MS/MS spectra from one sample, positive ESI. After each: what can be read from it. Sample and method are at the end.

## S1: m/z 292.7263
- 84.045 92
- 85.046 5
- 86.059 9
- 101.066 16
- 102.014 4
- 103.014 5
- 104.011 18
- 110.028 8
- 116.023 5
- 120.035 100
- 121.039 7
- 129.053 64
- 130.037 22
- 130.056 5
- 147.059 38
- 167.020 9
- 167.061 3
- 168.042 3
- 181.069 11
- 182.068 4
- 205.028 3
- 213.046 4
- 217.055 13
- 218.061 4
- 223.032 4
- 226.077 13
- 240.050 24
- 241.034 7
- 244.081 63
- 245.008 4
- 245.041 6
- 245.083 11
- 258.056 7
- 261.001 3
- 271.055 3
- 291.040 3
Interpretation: Small ions: 86.059 C4H8NO+, 84.045 C4H6NO+. Commonly read as 84.045 (glutamate or glutamine fragment), though other structures fit. Retention 2.3 min.

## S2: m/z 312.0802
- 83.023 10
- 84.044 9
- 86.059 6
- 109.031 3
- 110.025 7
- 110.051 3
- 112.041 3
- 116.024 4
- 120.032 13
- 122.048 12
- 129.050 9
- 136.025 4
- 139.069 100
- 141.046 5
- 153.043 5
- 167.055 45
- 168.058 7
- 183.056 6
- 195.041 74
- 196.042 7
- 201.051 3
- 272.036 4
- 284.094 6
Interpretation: Small ions: 86.059 C4H8NO+, 84.044 C4H6NO+, 83.023 C3H3N2O+. Retention 2.3 min.

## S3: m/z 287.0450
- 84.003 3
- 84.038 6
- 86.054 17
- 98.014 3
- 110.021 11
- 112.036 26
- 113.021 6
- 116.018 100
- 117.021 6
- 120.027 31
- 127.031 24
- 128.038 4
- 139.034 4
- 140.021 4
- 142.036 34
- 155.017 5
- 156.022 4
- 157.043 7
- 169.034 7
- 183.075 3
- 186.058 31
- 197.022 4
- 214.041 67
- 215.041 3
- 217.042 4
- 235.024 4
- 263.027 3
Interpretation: No confident match or formula. Retention 2.4 min.

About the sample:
Source given for the study: Homo sapiens
Mass spectrometer: maXis
Study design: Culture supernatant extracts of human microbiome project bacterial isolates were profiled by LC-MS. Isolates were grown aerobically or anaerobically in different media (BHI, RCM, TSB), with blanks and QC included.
Sample metadata: setting: aerobic; material: culture supernatant; medium: tryptic soy broth; strain: Lactobacillus gasseri 224-1; extract: SPE, 100% methanol elution; method: C18 reverse phase, positive ESI, maXis Impact HD
Data set: HMP cultures full set
